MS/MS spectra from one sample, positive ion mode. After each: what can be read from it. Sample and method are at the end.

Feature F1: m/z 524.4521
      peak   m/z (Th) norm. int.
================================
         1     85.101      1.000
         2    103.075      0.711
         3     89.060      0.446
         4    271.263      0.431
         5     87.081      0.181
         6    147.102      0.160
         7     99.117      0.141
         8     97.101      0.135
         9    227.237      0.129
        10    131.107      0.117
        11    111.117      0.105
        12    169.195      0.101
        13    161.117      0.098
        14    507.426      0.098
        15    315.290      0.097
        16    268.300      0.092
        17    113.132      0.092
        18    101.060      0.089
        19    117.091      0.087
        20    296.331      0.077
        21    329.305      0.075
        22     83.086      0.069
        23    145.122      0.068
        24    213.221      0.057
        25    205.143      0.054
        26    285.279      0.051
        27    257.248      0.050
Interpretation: [M+NH4]+ of C28H58O7; a weak lead is CCCCCCCCCCCCOCC(C)OCC(C)OCC(C)OCC(C)OCCOCCO or something close to it. Likely class: Organooxygen compounds. RT 5.9 min.
Fragment ions: 83.086 = C6H11+; 85.101 = C6H13+; 87.081 = C5H11O+; 97.101 = C7H13+; 99.117 = C7H15+; 101.060 = C5H9O2+; 103.075 = C5H11O2+; 111.117 = C8H15+; 113.132 = C8H17+; 117.091 = C6H13O2+; 131.107 = C7H15O2+; 145.122 = C8H17O2+; 147.102 = C7H15O3+; 161.117 = C8H17O3+; 169.195 = C12H25+; 205.143 = C10H21O4+; 213.221 = C14H29O+; 227.237 = C15H31O+; 257.248 = C16H33O2+; 268.300 = C18H38N+; 271.263 = C17H35O2+; 285.279 = C18H37O2+; 507.426 = C28H59O7+ (NH3 lost)
Structure candidates for C28H58O7 [M+NH4]+, most likely first: CCCCCCCCCCCCOCC(C)OCC(C)OCC(C)OCC(C)OCCOCCO, p=0.27; something else, p=0.73

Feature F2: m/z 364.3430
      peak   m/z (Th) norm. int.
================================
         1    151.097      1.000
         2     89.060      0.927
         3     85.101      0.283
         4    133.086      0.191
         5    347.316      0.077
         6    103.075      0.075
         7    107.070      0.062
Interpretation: [M+NH4]+ of C20H42O4; a weak lead is 2-[2-(2-tetradecoxyethoxy)ethoxy]ethanol, CCCCCCCCCCCCCCOCCOCCOCCO or something close to it. Likely class: Organooxygen compounds. RT 5.7 min.
Fragment ions: 85.101 = C6H13+; 103.075 = C5H11O2+; 107.070 = C4H11O3+; 151.097 = C6H15O4+; 347.316 = C20H43O4+ (NH3 lost)
Structure candidates for C20H42O4 [M+NH4]+, most likely first: 2-[2-(2-tetradecoxyethoxy)ethoxy]ethanol, CCCCCCCCCCCCCCOCCOCCOCCO, p=0.61; something else, p=0.39

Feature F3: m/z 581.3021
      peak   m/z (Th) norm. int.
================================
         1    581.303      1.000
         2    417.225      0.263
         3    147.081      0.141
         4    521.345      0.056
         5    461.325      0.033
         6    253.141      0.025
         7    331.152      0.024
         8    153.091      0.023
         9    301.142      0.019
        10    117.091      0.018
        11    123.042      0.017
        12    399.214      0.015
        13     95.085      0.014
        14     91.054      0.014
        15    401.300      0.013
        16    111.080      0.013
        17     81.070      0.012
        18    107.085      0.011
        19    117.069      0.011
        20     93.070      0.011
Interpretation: Tentative composition C29H45N2O10+. RT 5.6 min.
Fragment ions: 81.070 = C6H9+; 91.054 = C7H7+; 93.070 = C7H9+; 95.085 = C7H11+; 107.085 = C8H11+; 111.080 = C7H11O+; 117.069 = C9H9+; 117.091 = C6H13O2+; 147.081 = C10H11O+; 153.091 = C9H13O2+; 253.141 = C9H21N2O6+; 301.142 = C18H21O4+; 331.152 = C14H23N2O7+; 399.214 = C19H31N2O7+; 401.300 = C21H41N2O5+; 581.303 = C29H45N2O10+ precursor

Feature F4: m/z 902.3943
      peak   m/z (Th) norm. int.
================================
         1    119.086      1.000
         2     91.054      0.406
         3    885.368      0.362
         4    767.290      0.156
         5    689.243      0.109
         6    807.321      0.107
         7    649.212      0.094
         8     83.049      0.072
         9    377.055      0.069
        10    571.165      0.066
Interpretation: Likely CC(C)(c1ccccc1)c1ccc(OP2(=O)OCC3(CO2)COP(=O)(Oc2ccc(C(C)(C)c4ccccc4)cc2C(C)(C)c2ccccc2)OC3)c(C(C)(C)c2ccccc2)c1 (C53H58O8P2, [M+NH4]+). RT 5.8 min.
Fragment ions: 83.049 = C5H7O+; 91.054 = C7H7+; 119.086 = C9H11+ from *C(C)(C)c1ccccc1; 689.243 = C38H43O8P2+; 767.290 = C44H49O8P2+; 807.321 = C47H53O8P2+ (C6H9N lost); 885.368 = C53H59O8P2+ (NH3 lost)

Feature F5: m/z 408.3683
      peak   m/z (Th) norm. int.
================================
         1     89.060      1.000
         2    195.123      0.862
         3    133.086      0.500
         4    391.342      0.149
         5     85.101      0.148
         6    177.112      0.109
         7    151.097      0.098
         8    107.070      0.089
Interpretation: [M+NH4]+ of C22H46O5; a weak lead is 2-[2-[2-(2-tetradecoxyethoxy)ethoxy]ethoxy]ethanol, CCCCCCCCCCCCCCOCCOCCOCCOCCO or something close to it. Likely class: Organooxygen compounds. RT 5.7 min.
Fragment ions: 85.101 = C6H13+; 107.070 = C4H11O3+; 151.097 = C6H15O4+; 195.123 = C8H19O5+; 391.342 = C22H47O5+ (NH3 lost)
Structure candidates for C22H46O5 [M+NH4]+, most likely first: 2-[2-[2-(2-tetradecoxyethoxy)ethoxy]ethoxy]ethanol, CCCCCCCCCCCCCCOCCOCCOCCOCCO, p=0.69; something else, p=0.31

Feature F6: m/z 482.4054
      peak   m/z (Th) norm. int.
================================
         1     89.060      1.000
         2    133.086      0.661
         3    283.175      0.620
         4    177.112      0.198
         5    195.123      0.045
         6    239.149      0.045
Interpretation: C25H56NO7+; most likely C25H52O7 as [M+NH4]+. No structure assigned. Likely class: Organooxygen compounds. RT 5.6 min.
Fragment ions: 195.123 = C8H19O5+; 239.149 = C10H23O6+; 283.175 = C12H27O7+
Structure candidates for C25H52O7 [M+NH4]+, most likely first: CCCCCCCCCCCCCOCCOCCOCCOCCOCCOCCO, p=0.27; CCCCCCCCCCCC(C)OCCOCCOCCOCCOCCOCCO (in silico), p=0.08; something else, p=0.65

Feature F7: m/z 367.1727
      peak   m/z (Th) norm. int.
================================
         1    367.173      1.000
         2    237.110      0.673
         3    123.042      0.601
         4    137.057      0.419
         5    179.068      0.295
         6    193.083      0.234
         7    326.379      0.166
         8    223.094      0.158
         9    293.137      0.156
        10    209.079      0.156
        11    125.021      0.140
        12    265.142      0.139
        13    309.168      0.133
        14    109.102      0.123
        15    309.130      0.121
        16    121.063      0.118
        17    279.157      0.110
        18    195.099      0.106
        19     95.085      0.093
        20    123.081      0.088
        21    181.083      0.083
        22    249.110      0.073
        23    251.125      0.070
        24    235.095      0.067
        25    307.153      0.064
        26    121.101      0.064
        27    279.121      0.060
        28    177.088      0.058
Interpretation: C17H28NaO7+; most likely C17H28O7 as [M+Na]+. No structure assigned. RT 5.8 min.
Fragment ions: 95.085 = C7H11+; 109.102 = C8H13+; 121.063 = C6H10NaO+; 121.101 = C9H13+; 123.042 = C5H8NaO2+; 123.081 = C8H11O+; 125.021 = C4H6NaO3+; 137.057 = C6H10NaO2+; 177.088 = C9H14NaO2+; 179.068 = C8H12NaO3+; 181.083 = C8H14NaO3+; 193.083 = C9H14NaO3+; 195.099 = C9H16NaO3+; 209.079 = C9H14NaO4+; 223.094 = C10H16NaO4+; 235.095 = C11H16NaO4+; 237.110 = C11H18NaO4+; 249.110 = C12H18NaO4+; 251.125 = C12H20NaO4+; 279.121 = C13H20NaO5+ (C4H8O2 lost); 279.157 = C14H24NaO4+ (C3H4O3 lost); 307.153 = C15H24NaO5+ (C2H4O2 lost); 309.130 = C14H22NaO6+ (C3H6O lost); 367.173 = C17H28NaO7+ precursor

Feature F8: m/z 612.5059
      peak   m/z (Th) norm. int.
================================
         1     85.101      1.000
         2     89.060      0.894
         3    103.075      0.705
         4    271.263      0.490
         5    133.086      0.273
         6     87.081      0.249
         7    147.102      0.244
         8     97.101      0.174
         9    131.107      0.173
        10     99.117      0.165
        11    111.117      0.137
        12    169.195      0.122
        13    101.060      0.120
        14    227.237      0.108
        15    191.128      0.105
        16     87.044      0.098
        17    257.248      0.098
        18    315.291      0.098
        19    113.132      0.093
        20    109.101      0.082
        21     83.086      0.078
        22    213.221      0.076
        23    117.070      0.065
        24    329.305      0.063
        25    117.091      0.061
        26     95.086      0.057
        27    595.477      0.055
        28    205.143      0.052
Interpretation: Tentative composition C32H70NO9+. RT 5.8 min.
Fragment ions: 83.086 = C6H11+; 85.101 = C6H13+; 87.044 = C4H7O2+; 87.081 = C5H11O+; 95.086 = C7H11+; 97.101 = C7H13+; 99.117 = C7H15+; 101.060 = C5H9O2+; 103.075 = C5H11O2+; 109.101 = C8H13+; 111.117 = C8H15+; 113.132 = C8H17+; 117.070 = C9H9+; 117.091 = C6H13O2+; 131.107 = C7H15O2+; 147.102 = C7H15O3+; 169.195 = C12H25+; 191.128 = C9H19O4+; 205.143 = C10H21O4+; 213.221 = C14H29O+; 227.237 = C15H31O+; 257.248 = C16H33O2+; 271.263 = C17H35O2+; 315.291 = C19H39O3+; 329.305 = C20H41O3+; 595.477 = C32H67O9+ (NH3 lost)
Structure candidates for C32H66O9 [M+NH4]+, most likely first: CCCCCCCCCCCCOCC(C)OCC(C)OCC(C)OCC(C)OCCOCCOCCOCCO, p=0.10; something else, p=0.90

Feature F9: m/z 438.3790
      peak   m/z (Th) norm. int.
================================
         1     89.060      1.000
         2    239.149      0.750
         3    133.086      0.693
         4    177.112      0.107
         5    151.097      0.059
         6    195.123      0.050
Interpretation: C23H52NO6+; most likely C23H48O6 as [M+NH4]+. No structure assigned. Likely class: Organooxygen compounds. RT 5.6 min.
Fragment ions: 151.097 = C6H15O4+; 195.123 = C8H19O5+; 239.149 = C10H23O6+
Structure candidates for C23H48O6 [M+NH4]+, most likely first: 2-[2-[2-[2-(2-tridecoxyethoxy)ethoxy]ethoxy]ethoxy]ethanol, CCCCCCCCCCCCCOCCOCCOCCOCCOCCO, p=0.20; CCCCCCCCCCCC(C)OCCOCCOCCOCCOCCO (in silico), p=0.11; something else, p=0.69

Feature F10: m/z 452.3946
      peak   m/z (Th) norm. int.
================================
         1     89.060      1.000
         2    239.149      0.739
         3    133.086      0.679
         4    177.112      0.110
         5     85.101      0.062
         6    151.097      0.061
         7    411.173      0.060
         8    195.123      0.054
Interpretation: Likely CCCCCCCCCCCCCCOCCOCCOCCOCCOCCO or a close isomer (C24H50O6, [M+NH4]+). Likely class: Organooxygen compounds. RT 5.7 min.
Fragment ions: 85.101 = C6H13+; 151.097 = C6H15O4+; 195.123 = C8H19O5+; 239.149 = C10H23O6+
Structure candidates for C24H50O6 [M+NH4]+, most likely first: CCCCCCCCCCCCCCOCCOCCOCCOCCOCCO, p=0.75; something else, p=0.25

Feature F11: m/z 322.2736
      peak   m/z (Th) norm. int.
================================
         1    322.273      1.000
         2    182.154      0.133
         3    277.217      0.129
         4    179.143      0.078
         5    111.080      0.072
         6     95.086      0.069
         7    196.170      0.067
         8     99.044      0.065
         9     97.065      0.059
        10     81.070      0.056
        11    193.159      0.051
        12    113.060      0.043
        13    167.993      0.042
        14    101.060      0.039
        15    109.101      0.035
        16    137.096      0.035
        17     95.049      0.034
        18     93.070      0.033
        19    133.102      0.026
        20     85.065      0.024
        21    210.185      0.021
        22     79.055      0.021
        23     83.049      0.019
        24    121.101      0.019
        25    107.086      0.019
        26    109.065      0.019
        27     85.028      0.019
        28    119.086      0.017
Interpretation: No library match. Ranked ion formulas (unconfirmed): C20H36NO2+, score 0.75. Assuming C20H36NO2+: fragment formulas: 277.217 C18H29O2+, 210.185 C13H24NO+, 196.170 C12H22NO+, 193.159 C13H21O+, 182.154 C11H20NO+, 179.143 C12H19O+, 137.096 C9H13O+, 133.102 C10H13+, 121.101 C9H13+, 119.086 C9H11+, 113.060 C6H9O2+, 111.080 C7H11O+, 109.101 C8H13+, 109.065 C7H9O+, 107.086 C8H11+, 101.060 C5H9O2+, 99.044 C5H7O2+, 97.065 C6H9O+, 95.086 C7H11+, 95.049 C6H7O+, 93.070 C7H9+, 85.065 C5H9O+, 85.028 C4H5O2+, 83.049 C5H7O+, 81.070 C6H9+, 79.055 C6H7+. Mass differences fit C2H7N to 277.217. RT 5.7 min.

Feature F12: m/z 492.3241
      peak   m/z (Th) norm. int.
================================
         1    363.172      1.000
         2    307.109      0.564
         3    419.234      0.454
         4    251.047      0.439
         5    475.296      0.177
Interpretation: Tentatively bis(2,4-ditert-butylphenyl) hydrogen phosphate, CC(C)(C)c1ccc(OP(=O)(O)Oc2ccc(C(C)(C)C)cc2C(C)(C)C)c(C(C)(C)C)c1 (C28H43O4P, [M+NH4]+). Likely class: Organic phosphoric acids and derivatives. RT 5.8 min.
Fragment ions: 251.047 = C12H12O4P+; 307.109 = C16H20O4P+; 363.172 = C20H28O4P+; 419.234 = C24H36O4P+ (C4H11N lost); 475.296 = C28H44O4P+ (NH3 lost)
Structure candidates for C28H43O4P [M+NH4]+, most likely first: bis(2,4-ditert-butylphenyl) hydrogen phosphate, CC(C)(C)c1ccc(OP(=O)(O)Oc2ccc(C(C)(C)C)cc2C(C)(C)C)c(C(C)(C)C)c1, p=0.63; bis(2,6-ditert-butylphenyl) hydrogen phosphate, CC(C)(C)c1cccc(C(C)(C)C)c1OP(=O)(O)Oc1c(C(C)(C)C)cccc1C(C)(C)C, p=0.04; bis(3,5-ditert-butylphenyl) hydrogen phosphate, CC(C)(C)c1cc(OP(=O)(O)Oc2cc(C(C)(C)C)cc(C(C)(C)C)c2)cc(C(C)(C)C)c1, p=0.03; something else, p=0.30

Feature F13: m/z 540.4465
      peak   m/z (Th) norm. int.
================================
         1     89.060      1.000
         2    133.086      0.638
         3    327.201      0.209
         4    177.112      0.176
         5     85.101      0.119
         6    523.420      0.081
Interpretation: [M+NH4]+ of C28H58O8; a weak lead is CCCCCCCCCCCCCCOCCOCCOCCOCCOCCOCCOCCO or something close to it. Likely class: Organooxygen compounds. RT 5.7 min.
Fragment ions: 85.101 = C6H13+; 327.201 = C14H31O8+; 523.420 = C28H59O8+ (NH3 lost)
Structure candidates for C28H58O8 [M+NH4]+, most likely first: CCCCCCCCCCCCCCOCCOCCOCCOCCOCCOCCOCCO, p=0.52; something else, p=0.48

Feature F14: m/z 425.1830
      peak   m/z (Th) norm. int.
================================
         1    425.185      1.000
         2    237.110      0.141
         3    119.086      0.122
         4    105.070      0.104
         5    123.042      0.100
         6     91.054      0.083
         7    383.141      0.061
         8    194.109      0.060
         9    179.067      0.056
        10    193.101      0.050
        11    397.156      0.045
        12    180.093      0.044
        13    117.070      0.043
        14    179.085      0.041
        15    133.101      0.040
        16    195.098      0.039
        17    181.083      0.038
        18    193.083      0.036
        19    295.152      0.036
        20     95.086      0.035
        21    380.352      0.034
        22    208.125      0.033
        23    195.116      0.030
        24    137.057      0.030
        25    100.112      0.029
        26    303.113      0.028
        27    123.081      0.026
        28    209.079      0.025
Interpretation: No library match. Ranked ion formulas (unconfirmed): C22H25N4O5+, score 0.09. Small ions: 133.101 C10H13+, 119.086 C9H11+, 117.070 C9H9+, 105.070 C8H9+, 100.112 C6H14N+, 95.086 C7H11+, 91.054 C7H7+. Commonly read as 91.054 (benzyl or tropylium), though other structures fit. RT 5.8 min.

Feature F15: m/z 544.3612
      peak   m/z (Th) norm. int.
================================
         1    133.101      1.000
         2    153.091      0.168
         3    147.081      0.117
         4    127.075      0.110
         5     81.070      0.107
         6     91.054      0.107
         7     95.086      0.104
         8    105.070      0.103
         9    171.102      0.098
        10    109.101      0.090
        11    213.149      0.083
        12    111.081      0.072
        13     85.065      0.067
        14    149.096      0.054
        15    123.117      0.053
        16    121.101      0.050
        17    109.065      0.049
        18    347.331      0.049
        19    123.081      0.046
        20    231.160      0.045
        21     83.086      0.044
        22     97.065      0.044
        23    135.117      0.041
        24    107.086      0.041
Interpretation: Tentative composition C32H50NO6+. A better scan would help confirm this. RT 5.8 min.
Fragment ions: 81.070 = C6H9+; 83.086 = C6H11+; 85.065 = C5H9O+; 91.054 = C7H7+; 95.086 = C7H11+; 97.065 = C6H9O+; 105.070 = C8H9+; 107.086 = C8H11+; 109.065 = C7H9O+; 109.101 = C8H13+; 111.081 = C7H11O+; 121.101 = C9H13+; 123.081 = C8H11O+; 123.117 = C9H15+; 127.075 = C7H11O2+; 133.101 = C10H13+; 135.117 = C10H15+; 147.081 = C10H11O+; 149.096 = C10H13O+; 153.091 = C9H13O2+; 171.102 = C9H15O3+; 213.149 = C12H21O3+; 231.160 = C12H23O4+; 347.331 = C24H43O+

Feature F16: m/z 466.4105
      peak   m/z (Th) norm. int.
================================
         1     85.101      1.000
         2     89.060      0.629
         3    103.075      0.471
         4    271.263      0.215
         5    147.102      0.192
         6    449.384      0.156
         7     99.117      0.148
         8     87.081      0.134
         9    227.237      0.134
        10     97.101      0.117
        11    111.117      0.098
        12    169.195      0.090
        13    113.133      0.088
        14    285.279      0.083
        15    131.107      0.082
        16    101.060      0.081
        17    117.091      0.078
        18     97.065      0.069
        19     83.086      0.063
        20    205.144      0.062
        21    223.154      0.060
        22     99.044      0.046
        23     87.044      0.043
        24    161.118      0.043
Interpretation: C25H56NO6+; most likely C25H52O6 as [M+NH4]+. No structure assigned. RT 5.8 min.
Fragment ions: 83.086 = C6H11+; 85.101 = C6H13+; 87.044 = C4H7O2+; 87.081 = C5H11O+; 97.065 = C6H9O+; 97.101 = C7H13+; 99.044 = C5H7O2+; 99.117 = C7H15+; 101.060 = C5H9O2+; 103.075 = C5H11O2+; 111.117 = C8H15+; 113.133 = C8H17+; 117.091 = C6H13O2+; 131.107 = C7H15O2+; 147.102 = C7H15O3+; 161.118 = C8H17O3+; 169.195 = C12H25+; 205.144 = C10H21O4+; 223.154 = C10H23O5+; 227.237 = C15H31O+; 449.384 = C25H53O6+ (NH3 lost)
Structure candidates for C25H52O6 [M+NH4]+, most likely first: CCCCCCCCCCCCOCC(C)OCC(C)OCC(C)OCCOCCO, p=0.14; something else, p=0.86

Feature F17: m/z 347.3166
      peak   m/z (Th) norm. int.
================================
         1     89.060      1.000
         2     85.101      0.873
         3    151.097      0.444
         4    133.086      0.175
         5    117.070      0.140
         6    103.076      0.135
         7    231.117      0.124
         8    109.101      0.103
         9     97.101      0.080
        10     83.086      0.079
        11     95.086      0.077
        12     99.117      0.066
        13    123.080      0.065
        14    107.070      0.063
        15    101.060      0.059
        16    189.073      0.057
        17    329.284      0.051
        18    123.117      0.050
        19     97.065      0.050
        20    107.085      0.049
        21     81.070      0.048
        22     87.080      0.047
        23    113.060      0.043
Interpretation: [M+H]+ of C20H42O4; a weak lead is 2-[2-(2-tetradecoxyethoxy)ethoxy]ethanol, CCCCCCCCCCCCCCOCCOCCOCCO or something close to it. Likely class: Organooxygen compounds. RT 5.7 min.
Fragment ions: 81.070 = C6H9+; 83.086 = C6H11+; 85.101 = C6H13+; 87.080 = C5H11O+; 95.086 = C7H11+; 97.065 = C6H9O+; 97.101 = C7H13+; 99.117 = C7H15+; 101.060 = C5H9O2+; 103.076 = C5H11O2+; 107.070 = C4H11O3+; 107.085 = C8H11+; 109.101 = C8H13+; 113.060 = C6H9O2+; 123.080 = C8H11O+; 123.117 = C9H15+; 151.097 = C6H15O4+
Structure candidates for C20H42O4 [M+H]+, most likely first: 2-[2-(2-tetradecoxyethoxy)ethoxy]ethanol, CCCCCCCCCCCCCCOCCOCCOCCO, p=0.69; something else, p=0.31

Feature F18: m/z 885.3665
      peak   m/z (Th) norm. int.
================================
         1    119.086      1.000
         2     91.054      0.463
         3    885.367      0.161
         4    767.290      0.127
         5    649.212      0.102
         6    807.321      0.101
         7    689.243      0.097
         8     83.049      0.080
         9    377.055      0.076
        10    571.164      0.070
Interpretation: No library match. No confident formula. Mass differences fit C6H6 to 807.321. Small ions: 119.086 C9H11+, 91.054 C7H7+. Commonly read as 91.054 (benzyl or tropylium), though other structures fit. RT 5.9 min.

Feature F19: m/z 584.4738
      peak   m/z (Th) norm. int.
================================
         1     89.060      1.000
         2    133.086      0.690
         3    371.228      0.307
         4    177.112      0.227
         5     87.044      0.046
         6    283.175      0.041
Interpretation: [M+NH4]+ of C30H62O9; a weak lead is CCCCCCCCCCCCCCOCCOCCOCCOCCOCCOCCOCCOCCO or something close to it. Likely class: Organooxygen compounds. RT 5.7 min.
Fragment ions: 87.044 = C4H7O2+; 89.060 = C4H9O2+; 133.086 = C6H13O3+; 177.112 = C8H17O4+; 283.175 = C12H27O7+; 371.228 = C16H35O9+
Structure candidates for C30H62O9 [M+NH4]+, most likely first: CCCCCCCCCCCCCCOCCOCCOCCOCCOCCOCCOCCOCCO, p=0.64; something else, p=0.36

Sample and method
Species: Marinobacter
Instrument: Q Exactive
Preparation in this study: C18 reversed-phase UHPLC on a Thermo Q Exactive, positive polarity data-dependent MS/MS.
Study design: Small molecules were examined in the inhibitory zone of Marinobacter cultures. Cultures appear to be grown with and without 3 mM iron, with A and B series replicates, and compared by LC-MS/MS.
Data set: Bacterial inhibitory zone exp 20190118
Tags: bacteria
MassIVE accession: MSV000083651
